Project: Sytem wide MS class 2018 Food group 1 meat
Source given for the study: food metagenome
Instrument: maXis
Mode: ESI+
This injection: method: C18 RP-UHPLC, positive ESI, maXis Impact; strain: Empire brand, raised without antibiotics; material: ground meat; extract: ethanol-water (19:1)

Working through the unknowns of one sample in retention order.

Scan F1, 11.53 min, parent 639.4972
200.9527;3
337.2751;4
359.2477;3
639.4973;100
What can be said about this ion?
Tentative composition C41H67O5+.

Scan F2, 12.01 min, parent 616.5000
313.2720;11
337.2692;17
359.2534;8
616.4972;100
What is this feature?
Tentative composition C39H67O5+. The selected precursor is its M+1 isotope peak.

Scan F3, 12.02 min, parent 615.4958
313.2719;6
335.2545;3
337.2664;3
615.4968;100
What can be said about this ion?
Tentative composition C39H67O5+. A better scan would help confirm this.

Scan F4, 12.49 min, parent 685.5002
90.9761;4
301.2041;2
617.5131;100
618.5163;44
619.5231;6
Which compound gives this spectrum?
Tentative formulas, best first: C39H74O5PS+ 0.09.
